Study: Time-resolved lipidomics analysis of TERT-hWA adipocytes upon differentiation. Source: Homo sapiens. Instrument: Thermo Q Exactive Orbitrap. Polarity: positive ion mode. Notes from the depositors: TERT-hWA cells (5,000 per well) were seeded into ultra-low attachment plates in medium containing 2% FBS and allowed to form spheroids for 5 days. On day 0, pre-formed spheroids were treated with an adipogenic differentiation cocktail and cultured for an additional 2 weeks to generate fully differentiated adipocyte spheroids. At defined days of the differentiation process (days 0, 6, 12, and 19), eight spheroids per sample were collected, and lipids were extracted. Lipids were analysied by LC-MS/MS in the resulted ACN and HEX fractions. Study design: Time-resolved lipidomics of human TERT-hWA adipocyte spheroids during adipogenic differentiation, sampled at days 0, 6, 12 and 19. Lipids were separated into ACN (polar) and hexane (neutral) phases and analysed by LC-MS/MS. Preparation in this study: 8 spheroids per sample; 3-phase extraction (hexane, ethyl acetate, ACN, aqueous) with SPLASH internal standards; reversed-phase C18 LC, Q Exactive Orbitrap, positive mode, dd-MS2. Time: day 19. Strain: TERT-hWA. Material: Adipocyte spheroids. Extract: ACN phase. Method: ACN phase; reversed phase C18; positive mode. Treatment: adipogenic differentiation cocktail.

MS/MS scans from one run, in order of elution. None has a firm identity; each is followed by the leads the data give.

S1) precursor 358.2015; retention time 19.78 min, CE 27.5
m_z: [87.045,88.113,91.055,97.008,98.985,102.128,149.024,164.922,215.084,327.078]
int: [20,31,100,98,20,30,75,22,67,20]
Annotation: Tentative composition C21H28NO4+. This scan alone may not settle the call.

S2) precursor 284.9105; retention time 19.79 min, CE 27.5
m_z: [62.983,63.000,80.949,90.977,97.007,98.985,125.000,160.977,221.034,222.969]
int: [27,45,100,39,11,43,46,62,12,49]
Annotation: Likely inorganic or metal-containing ion. This scan alone may not settle the call. The spectrum may be mixed.

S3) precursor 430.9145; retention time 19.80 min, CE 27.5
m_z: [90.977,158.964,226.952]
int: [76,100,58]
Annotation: Probably not a sample metabolite as such: salt cluster ion, C6H6O12Na7+.

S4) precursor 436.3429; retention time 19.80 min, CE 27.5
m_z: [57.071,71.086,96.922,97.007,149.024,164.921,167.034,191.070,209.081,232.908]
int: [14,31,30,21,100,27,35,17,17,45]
ion: ["C4H9+","C5H11+",null,null,"C8H5O3+",null,"C8H7O4+","C11H11O3+","C11H13O4+",null]
Annotation: Tentatively Diisononyl phthalate, CC(C)CCCCCCOC(=O)c1ccccc1C(=O)OCCCCCCC(C)C or a related isomer (C26H42O4, [M+NH4]+). Class: Benzene and substituted derivatives.
Chance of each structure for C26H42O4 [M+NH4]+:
Diisononyl phthalate, CC(C)CCCCCCOC(=O)c1ccccc1C(=O)OCCCCCCC(C)C 0.26
3-O-pentadecyl 1-O-propyl benzene-1,3-dicarboxylate, CCCCCCCCCCCCCCCOC(=O)c1cccc(C(=O)OCCC)c1 0.03
Dinonyl phthalate, CCCCCCCCCOC(=O)c1ccccc1C(=O)OCCCCCCCCC 0.03
Octyl decyl phthalate, CCCCCCCCCCOC(=O)c1ccccc1C(=O)OCCCCCCCC 0.03
none of these 0.65

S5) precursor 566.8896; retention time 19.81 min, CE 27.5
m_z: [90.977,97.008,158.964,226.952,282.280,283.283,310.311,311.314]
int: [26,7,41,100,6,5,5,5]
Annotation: Probably not a sample metabolite as such: salt cluster ion, C8O8F12Na5+.

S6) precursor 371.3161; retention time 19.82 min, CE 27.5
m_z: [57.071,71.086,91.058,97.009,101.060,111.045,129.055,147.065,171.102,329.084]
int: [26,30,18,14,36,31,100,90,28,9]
ion: ["C4H9+","C5H11+",null,null,"C5H9O2+","C6H7O2+","C6H9O3+","C6H11O4+","C9H15O3+",null]
Annotation: Likely Di(2-ethylhexyl) adipate, CCCCC(CC)COC(=O)CCCCC(=O)OCC(CC)CCCC (C22H42O4, [M+H]+). Class: Fatty Acyls.
Chance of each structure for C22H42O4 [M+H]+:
Di(2-ethylhexyl) adipate, CCCCC(CC)COC(=O)CCCCC(=O)OCC(CC)CCCC 0.86
none of these 0.14

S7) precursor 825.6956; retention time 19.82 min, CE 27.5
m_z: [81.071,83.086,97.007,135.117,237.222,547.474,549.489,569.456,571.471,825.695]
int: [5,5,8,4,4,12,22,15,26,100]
ion: ["C6H9+","C6H11+",null,"C10H15+","C16H29O+","C35H63O4+","C35H65O4+","C35H62NaO4+","C35H64NaO4+","C51H94NaO6+ (precursor)"]
Annotation: Tentative composition C51H94NaO6+.

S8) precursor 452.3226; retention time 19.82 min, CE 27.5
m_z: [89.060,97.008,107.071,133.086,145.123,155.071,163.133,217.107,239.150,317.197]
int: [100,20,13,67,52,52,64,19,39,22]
ion: ["C4H9O2+",null,"C4H11O3+","C6H13O3+","C8H17O2+","C8H11O3+","C8H19O3+","C10H17O5+","C10H23O6+",null]
Annotation: Likely Bis[2-(2-butoxyethoxy)ethyl] hexandioate, CCCCOCCOCCOC(=O)CCCCC(=O)OCCOCCOCCCC (C22H42O8, [M+NH4]+).
Chance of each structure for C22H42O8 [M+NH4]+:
Bis[2-(2-butoxyethoxy)ethyl] hexandioate, CCCCOCCOCCOC(=O)CCCCC(=O)OCCOCCOCCCC 0.72
none of these 0.28

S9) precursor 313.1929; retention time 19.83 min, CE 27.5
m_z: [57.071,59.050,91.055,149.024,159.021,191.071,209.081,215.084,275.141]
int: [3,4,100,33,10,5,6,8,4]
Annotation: Small ions: 91.055 C7H7+. Often a marker: 91.055 (benzyl or tropylium); isomers are possible. Candidate ion formulas, none certain: C17H30O3P+ (61% of fragment height). The spectrum may be mixed.

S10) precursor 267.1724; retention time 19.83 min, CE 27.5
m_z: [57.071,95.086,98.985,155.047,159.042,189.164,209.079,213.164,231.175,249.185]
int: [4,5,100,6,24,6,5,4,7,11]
ion: ["C4H9+","C7H11+","H4O4P+","C4H12O4P+",null,null,null,null,null,null]
Annotation: C12H28O4P+; most likely C12H27O4P as [M+H]+. No structure assigned. Class: Organic phosphoric acids and derivatives. The spectrum may be mixed.
Chance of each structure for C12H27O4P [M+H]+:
Tributyl phosphate, CCCCOP(=O)(OCCCC)OCCCC 0.35
Triisobutyl phosphate, CC(C)COP(=O)(OCC(C)C)OCC(C)C 0.09
none of these 0.56

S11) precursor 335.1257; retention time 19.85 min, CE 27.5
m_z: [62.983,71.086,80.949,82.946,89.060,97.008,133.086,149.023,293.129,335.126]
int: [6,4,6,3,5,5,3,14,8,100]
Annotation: The ion is C19H20NaO4+. Another ion of the same compound would help confirm this.

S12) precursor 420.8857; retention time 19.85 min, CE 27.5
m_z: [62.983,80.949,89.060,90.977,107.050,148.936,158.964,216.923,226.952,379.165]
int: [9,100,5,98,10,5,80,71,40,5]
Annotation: Likely inorganic or metal-containing ion.

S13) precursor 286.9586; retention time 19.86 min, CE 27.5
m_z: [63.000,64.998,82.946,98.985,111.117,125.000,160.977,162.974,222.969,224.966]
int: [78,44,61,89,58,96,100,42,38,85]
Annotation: The ion is C6H13Cl3O4P+. The selected precursor is its M+2 isotope peak.

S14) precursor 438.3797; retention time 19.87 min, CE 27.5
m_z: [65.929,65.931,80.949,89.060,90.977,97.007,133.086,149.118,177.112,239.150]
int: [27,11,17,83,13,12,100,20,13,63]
ion: [null,null,null,null,null,null,null,"C7H17O3+",null,"C10H23O6+"]
Annotation: C23H52NO6+; most likely C23H48O6 as [M+NH4]+. No structure assigned. Class: Organooxygen compounds.
Chance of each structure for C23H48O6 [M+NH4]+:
2-[2-[2-[2-(2-tridecoxyethoxy)ethoxy]ethoxy]ethoxy]ethanol, CCCCCCCCCCCCCOCCOCCOCCOCCOCCO 0.20
CCCCCCCCCCCC(C)OCCOCCOCCOCCOCCO (in silico) 0.08
none of these 0.72

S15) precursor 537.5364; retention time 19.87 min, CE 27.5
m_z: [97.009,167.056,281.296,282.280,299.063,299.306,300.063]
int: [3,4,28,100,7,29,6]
ion: [null,null,"C18H37N2+","C18H36NO+",null,"C18H39N2O+",null]
Annotation: Likely N-[2-(hexadecanoylamino)ethyl]hexadecanamide, CCCCCCCCCCCCCCCC(=O)NCCNC(=O)CCCCCCCCCCCCCCC or a close isomer (C34H68N2O2, [M+H]+). Class: Fatty Acyls.
Chance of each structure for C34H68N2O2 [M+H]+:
N-[2-(hexadecanoylamino)ethyl]hexadecanamide, CCCCCCCCCCCCCCCC(=O)NCCNC(=O)CCCCCCCCCCCCCCC 0.73
2-hexyl-N-[2-(2-hexyldecanoylamino)ethyl]decanamide, CCCCCCCCC(CCCCCC)C(=O)NCCNC(=O)C(CCCCCC)CCCCCCCC 0.04
none of these 0.23

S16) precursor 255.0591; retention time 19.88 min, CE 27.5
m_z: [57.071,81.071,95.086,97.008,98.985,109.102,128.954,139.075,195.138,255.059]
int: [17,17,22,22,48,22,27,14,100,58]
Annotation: No confident match or formula. The spectrum may be mixed.

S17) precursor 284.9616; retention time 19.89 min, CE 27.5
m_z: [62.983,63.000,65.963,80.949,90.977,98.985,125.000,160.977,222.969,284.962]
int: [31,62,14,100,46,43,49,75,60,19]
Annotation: [M+H]+ of C6H12Cl3O4P: Tris(2-chloroethyl) phosphate, O=P(OCCCl)(OCCCl)OCCCl. Class: Organic phosphoric acids and derivatives.
Chance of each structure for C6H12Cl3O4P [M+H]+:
Tris(2-chloroethyl) phosphate, O=P(OCCCl)(OCCCl)OCCCl 0.99
none of these 0.01

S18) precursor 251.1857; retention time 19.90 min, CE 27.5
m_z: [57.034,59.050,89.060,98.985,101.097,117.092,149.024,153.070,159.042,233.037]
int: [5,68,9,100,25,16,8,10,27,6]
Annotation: C12H27O5+; most likely C12H26O5 as [M+H]+. No structure assigned. The spectrum may be mixed.

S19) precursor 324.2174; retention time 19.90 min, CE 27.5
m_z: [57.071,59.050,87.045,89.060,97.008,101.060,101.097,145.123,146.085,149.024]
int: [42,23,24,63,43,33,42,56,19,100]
ion: ["C4H9+","C3H7O+","C4H7O2+",null,null,"C5H9O2+","C6H13O+","C8H17O2+",null,"C8H5O3+"]
Annotation: Tentatively Dipentyl phthalate, CCCCCOC(=O)c1ccccc1C(=O)OCCCCC or a related isomer (C18H26O4, [M+NH4]+).

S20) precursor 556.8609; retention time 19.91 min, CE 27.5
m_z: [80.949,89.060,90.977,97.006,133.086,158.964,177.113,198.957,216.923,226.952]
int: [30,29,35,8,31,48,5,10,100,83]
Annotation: Likely inorganic or metal-containing ion.

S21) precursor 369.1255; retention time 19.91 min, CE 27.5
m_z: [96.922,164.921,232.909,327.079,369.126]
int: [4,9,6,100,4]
ion: [null,null,null,"C18H16O4P+ (C3H6 lost)","C21H22O4P+ (precursor)"]
Annotation: [M+H]+ of C21H21O4P; best candidate, uncertain: 2-Isopropylphenyl diphenyl phosphate, CC(C)c1ccccc1OP(=O)(Oc1ccccc1)Oc1ccccc1. Class: Organic phosphoric acids and derivatives.
Chance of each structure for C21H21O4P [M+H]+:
2-Isopropylphenyl diphenyl phosphate, CC(C)c1ccccc1OP(=O)(Oc1ccccc1)Oc1ccccc1 0.56
diphenyl (4-propan-2-ylphenyl) phosphate, CC(C)c1ccc(OP(=O)(Oc2ccccc2)Oc2ccccc2)cc1 0.16
none of these 0.28

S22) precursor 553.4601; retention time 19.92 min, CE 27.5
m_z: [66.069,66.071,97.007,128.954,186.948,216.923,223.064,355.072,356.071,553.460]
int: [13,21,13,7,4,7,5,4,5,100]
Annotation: The ion is C35H62NaO3+. Another ion of the same compound would help confirm this.

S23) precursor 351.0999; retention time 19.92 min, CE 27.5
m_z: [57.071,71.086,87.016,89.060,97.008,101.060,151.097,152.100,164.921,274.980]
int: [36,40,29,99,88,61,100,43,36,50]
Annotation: The ion is C19H20KO4+. Another ion of the same compound would help confirm this. The spectrum may be mixed.

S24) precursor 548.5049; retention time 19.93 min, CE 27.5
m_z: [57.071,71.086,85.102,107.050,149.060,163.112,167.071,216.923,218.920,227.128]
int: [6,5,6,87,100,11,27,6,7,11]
ion: ["C4H9+","C5H11+","C6H13+","C7H7O+","C9H9O2+","C11H15O+","C9H11O3+",null,null,null]
Annotation: Likely Irganox 1076, CCCCCCCCCCCCCCCCCCOC(=O)CCc1cc(C(C)(C)C)c(O)c(C(C)(C)C)c1 or a close isomer (C35H62O3, [M+NH4]+). Class: Fatty Acyls.
Chance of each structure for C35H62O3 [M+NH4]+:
Irganox 1076, CCCCCCCCCCCCCCCCCCOC(=O)CCc1cc(C(C)(C)C)c(O)c(C(C)(C)C)c1 0.83
none of these 0.17

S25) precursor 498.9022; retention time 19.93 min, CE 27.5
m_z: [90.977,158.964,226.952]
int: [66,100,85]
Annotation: Probably not a sample metabolite as such: salt cluster ion, C7H3O10F6Na6+.

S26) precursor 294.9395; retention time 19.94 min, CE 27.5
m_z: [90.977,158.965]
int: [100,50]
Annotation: Likely inorganic or metal-containing ion.

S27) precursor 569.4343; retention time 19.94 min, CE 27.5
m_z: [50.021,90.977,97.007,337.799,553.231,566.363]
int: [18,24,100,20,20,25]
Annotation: The ion is C35H62KO3+. Another ion of the same compound would help confirm this. Much of the strong signal is not assigned to this ion.

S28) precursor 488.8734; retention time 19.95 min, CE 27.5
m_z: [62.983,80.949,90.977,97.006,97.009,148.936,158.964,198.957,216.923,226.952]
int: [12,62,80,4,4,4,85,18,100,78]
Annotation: Likely inorganic or metal-containing ion.

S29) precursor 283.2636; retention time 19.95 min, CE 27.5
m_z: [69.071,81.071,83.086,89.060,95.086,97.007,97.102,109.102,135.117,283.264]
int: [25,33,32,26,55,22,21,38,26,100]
ion: ["C5H9+","C6H9+","C6H11+",null,"C7H11+",null,"C7H13+","C8H13+","C10H15+","C18H35O2+ (precursor)"]
Annotation: C18H35O2+; most likely C18H34O2 as [M+H]+. No structure assigned.

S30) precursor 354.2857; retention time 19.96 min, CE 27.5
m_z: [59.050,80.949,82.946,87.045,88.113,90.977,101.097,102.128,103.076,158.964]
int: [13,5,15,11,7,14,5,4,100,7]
ion: ["C3H7O+",null,null,"C4H7O2+",null,null,"C6H13O+",null,"C5H11O2+",null]
Annotation: [M+NH4]+ of C17H36O6; best candidate, uncertain: CCCCOCCOCCOCOCCOCCOCCCC.
Chance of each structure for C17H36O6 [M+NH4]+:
CCCCOCCOCCOCOCCOCCOCCCC 0.61
none of these 0.39
